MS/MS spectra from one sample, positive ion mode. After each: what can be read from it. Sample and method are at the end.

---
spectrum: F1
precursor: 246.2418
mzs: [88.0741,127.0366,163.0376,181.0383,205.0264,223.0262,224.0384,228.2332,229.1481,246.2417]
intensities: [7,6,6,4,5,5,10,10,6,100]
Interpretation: Tentative composition C14H32NO2+. Retention 4.2 min.

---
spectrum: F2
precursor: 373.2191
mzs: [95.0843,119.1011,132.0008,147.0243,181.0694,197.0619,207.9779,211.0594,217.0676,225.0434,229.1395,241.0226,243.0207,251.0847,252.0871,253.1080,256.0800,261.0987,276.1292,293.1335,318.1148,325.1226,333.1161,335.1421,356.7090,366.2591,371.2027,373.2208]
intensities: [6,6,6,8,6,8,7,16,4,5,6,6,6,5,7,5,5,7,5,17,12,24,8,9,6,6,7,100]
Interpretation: No annotation. Retention 4.2 min.

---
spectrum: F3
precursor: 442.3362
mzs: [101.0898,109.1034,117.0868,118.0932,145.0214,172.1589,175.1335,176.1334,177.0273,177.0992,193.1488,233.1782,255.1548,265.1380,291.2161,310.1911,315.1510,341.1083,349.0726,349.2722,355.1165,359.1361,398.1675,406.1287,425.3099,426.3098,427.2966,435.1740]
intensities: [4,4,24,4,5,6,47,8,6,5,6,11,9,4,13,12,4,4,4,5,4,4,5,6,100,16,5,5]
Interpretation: Tentative composition C21H48NO8+. This ion alone may not settle the call. Retention 4.2 min.
Peak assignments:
- m/z 175.1335 C9H19O3+
- m/z 425.3099 C21H45O8+ loss of NH3

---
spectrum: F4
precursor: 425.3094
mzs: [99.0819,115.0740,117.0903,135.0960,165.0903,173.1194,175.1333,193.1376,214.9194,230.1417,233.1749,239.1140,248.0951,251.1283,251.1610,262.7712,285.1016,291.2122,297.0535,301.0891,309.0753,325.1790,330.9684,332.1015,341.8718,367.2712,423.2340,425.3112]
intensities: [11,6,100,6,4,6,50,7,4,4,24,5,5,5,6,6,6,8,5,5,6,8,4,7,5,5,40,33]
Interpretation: Likely PPG (7), CC(O)COC(C)COC(C)COC(C)COC(C)COC(C)COC(C)CO (C21H44O8, [M+H]+). Likely class: Organooxygen compounds. Retention 4.3 min.
Peak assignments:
- m/z 115.0740 C6H11O2+
- m/z 117.0903 C6H13O2+
- m/z 165.0903 C10H13O2+
- m/z 175.1333 C9H19O3+
- m/z 233.1749 C12H25O4+
- m/z 367.2712 C18H39O7+ loss of C3H6O
- m/z 425.3112 C21H45O8+ (precursor)
Chance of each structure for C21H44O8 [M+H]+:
- PPG (7), CC(O)COC(C)COC(C)COC(C)COC(C)COC(C)COC(C)CO, p=0.82
- not listed, p=0.18

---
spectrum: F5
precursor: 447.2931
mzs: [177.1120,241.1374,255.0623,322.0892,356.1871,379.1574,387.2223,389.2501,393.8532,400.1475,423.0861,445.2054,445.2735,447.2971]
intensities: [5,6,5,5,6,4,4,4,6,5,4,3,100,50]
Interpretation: Tentative composition C21H44NaO8+. This ion alone may not settle the call. Retention 4.3 min.

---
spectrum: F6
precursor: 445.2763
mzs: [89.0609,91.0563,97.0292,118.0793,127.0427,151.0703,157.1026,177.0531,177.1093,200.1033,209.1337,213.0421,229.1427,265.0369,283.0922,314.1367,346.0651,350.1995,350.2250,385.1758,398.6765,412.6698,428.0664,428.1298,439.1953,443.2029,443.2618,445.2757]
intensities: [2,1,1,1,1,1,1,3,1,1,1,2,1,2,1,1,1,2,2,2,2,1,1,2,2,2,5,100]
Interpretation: Low-mass fragments fit 97.0292 C5H5O2+, 89.0609 C4H9O2+. Possible markers: 89.0609 (polyethylene glycol unit). Retention 4.3 min.

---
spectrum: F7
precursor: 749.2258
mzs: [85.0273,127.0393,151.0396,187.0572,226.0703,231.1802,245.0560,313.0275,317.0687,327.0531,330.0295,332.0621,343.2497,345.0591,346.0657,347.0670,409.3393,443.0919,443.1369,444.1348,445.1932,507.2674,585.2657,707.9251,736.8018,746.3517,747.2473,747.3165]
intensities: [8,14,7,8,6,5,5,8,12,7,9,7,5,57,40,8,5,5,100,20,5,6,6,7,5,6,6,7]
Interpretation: Tentative composition C35H41O18+. Retention 4.3 min.
Peak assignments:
- m/z 85.0273 C4H5O2+
- m/z 127.0393 C6H7O3+
- m/z 151.0396 C8H7O3+
- m/z 317.0687 C9H17O12+
- m/z 327.0531 C10H15O12+
- m/z 345.0591 C17H13O8+
- m/z 443.0919 C22H19O10+
- m/z 443.1369 C16H27O14+

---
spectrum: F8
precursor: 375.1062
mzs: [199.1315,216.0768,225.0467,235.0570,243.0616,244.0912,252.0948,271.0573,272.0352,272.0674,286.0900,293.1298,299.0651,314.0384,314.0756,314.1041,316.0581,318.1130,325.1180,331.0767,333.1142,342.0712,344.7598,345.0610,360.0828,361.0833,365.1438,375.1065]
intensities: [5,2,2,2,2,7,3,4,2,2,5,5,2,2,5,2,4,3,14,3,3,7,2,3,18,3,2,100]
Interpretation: Tentative composition C19H19O8+. Retention 4.4 min.

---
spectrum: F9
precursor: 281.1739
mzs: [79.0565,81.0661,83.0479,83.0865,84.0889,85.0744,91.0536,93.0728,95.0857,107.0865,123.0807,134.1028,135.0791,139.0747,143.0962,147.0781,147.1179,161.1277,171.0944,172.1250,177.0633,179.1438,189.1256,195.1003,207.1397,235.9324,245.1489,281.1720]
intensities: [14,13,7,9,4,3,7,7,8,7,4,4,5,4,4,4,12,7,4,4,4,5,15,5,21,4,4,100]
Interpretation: Composition C16H25O4+; not identified further. Retention 4.4 min.

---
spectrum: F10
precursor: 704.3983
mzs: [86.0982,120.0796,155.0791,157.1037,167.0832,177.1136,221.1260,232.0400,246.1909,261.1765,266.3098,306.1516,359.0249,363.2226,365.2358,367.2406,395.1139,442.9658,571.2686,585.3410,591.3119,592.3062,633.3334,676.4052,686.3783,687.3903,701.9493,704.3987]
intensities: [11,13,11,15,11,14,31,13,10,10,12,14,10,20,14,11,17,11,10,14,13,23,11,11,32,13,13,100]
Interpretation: Likely formula C34H53N7O9 ([M+H]+, ion C34H54N7O9+). Likely class: Carboxylic acids and derivatives. This scan alone may not settle the call. Retention 4.5 min.
Peak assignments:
- m/z 120.0796 C8H10N+
- m/z 246.1909 C10H24N5O2+
- m/z 363.2226 C15H31N4O6+
- m/z 365.2358 C15H33N4O6+
- m/z 571.2686 C29H39N4O8+
- m/z 585.3410 C30H45N6O6+
- m/z 633.3334 C34H45N6O6+ loss of H9NO3
- m/z 676.4052 C33H54N7O8+ loss of CO
- m/z 686.3783 C34H52N7O8+ loss of H2O
- m/z 704.3987 C34H54N7O9+ (precursor)

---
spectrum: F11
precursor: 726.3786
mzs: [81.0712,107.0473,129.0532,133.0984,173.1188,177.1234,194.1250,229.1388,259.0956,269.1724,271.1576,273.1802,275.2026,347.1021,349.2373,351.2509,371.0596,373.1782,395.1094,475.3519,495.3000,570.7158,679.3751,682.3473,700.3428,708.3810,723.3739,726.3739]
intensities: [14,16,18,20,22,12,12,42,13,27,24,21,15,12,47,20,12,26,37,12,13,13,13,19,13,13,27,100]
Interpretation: Likely formula C34H53N7O9 ([M+Na]+, ion C34H53N7NaO9+). This scan alone may not settle the call. Retention 4.5 min.

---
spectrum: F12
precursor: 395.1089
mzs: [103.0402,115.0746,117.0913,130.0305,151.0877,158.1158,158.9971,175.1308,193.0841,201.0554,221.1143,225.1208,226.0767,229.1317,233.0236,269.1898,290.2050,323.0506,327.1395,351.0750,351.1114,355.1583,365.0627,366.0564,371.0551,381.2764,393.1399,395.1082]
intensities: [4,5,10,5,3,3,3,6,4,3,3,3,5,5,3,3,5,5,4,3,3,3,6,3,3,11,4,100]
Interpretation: Tentative composition C20H20NaO7+. This scan alone may not settle the call. Retention 4.5 min.

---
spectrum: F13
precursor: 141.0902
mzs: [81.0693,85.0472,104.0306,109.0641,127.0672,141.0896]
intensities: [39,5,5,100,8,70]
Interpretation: Composition C8H13O2+; not identified further. This scan alone may not settle the call. Retention 4.5 min.
Peak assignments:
- m/z 81.0693 C6H9+ loss of C2H4O2
- m/z 109.0641 C7H9O+ loss of CH4O
- m/z 141.0896 C8H13O2+ (precursor)
Chance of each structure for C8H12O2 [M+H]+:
- methyl (2E)-4-methylhexa-2,5-dienoate, C=CC(C)C=CC(=O)OC, p=0.07
- methyl spiro[2.3]hexane-6-carboxylate, COC(=O)C1CCC12CC2, p=0.05
- not listed, p=0.88

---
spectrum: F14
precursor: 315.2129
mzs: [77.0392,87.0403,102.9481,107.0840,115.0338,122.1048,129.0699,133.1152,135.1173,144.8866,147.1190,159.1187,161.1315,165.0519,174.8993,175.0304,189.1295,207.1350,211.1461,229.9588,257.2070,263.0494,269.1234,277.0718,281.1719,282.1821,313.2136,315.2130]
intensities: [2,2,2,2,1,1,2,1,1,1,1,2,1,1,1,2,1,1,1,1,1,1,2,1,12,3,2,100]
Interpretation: Composition C15H32NaO5+; not identified further. This ion alone may not settle the call. Retention 4.6 min.

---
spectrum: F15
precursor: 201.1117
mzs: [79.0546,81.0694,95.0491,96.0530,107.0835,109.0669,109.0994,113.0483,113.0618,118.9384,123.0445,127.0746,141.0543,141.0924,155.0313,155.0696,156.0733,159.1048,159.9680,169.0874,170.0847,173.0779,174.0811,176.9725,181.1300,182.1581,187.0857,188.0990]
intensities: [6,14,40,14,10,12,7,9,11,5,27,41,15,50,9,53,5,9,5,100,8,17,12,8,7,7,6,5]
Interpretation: Composition C10H17O4+; not identified further. This scan alone may not settle the call. Retention 4.6 min.

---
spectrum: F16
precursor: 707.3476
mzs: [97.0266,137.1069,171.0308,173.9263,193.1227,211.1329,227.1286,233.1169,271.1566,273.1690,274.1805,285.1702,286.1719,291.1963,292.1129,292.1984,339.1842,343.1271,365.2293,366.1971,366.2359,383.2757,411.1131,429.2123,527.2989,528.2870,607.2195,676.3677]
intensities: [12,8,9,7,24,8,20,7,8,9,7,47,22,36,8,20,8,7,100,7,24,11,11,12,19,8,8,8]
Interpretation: Tentative composition C33H55O16+. This scan alone may not settle the call. Retention 4.6 min.
Peak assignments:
- m/z 97.0266 C5H5O2+
- m/z 193.1227 C12H17O2+
- m/z 211.1329 C12H19O3+
- m/z 227.1286 C12H19O4+
- m/z 233.1169 C14H17O3+
- m/z 273.1690 C14H25O5+
- m/z 285.1702 C15H25O5+
- m/z 291.1963 C18H27O3+
- m/z 365.2293 C21H33O5+
- m/z 383.2757 C22H39O5+
- m/z 411.1131 C15H23O13+
- m/z 429.2123 C21H33O9+
- m/z 527.2989 C31H43O7+
- m/z 607.2195 C26H39O16+

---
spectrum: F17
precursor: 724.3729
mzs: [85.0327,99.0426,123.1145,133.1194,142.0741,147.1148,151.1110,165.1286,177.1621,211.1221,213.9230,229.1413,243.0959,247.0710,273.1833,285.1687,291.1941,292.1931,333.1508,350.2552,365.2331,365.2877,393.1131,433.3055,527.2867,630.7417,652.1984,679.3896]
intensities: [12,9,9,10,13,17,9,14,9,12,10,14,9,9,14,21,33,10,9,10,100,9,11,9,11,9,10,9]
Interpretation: Tentative composition C33H58NO16+. This ion alone may not settle the call. Retention 4.6 min.
Peak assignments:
- m/z 99.0426 C5H7O2+
- m/z 147.1148 C11H15+
- m/z 151.1110 C10H15O+
- m/z 177.1621 C13H21+
- m/z 229.1413 C12H21O4+
- m/z 273.1833 C18H25O2+
- m/z 285.1687 C15H25O5+
- m/z 291.1941 C18H27O3+
- m/z 333.1508 C15H25O8+
- m/z 350.2552 C17H36NO6+
- m/z 365.2877 C19H41O6+
- m/z 433.3055 C30H41O2+

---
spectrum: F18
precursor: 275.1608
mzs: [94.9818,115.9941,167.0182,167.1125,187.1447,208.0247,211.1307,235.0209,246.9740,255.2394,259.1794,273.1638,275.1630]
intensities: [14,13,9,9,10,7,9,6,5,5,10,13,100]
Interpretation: Composition C15H24NaO3+; not identified further. This ion alone may not settle the call. Retention 4.6 min.

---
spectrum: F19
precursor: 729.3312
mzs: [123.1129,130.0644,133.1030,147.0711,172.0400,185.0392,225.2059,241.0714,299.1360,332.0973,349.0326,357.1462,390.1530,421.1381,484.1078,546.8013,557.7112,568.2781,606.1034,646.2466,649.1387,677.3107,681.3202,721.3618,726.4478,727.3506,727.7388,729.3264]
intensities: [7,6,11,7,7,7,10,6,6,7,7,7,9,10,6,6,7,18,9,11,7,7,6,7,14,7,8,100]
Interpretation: Tentative composition C33H54NaO16+. This ion alone may not settle the call. Retention 4.6 min.

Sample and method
Source: Citrus sinensis
MS platform: maXis 4G
Sample metadata: extract: ethanol (100%); material: leaf
Study: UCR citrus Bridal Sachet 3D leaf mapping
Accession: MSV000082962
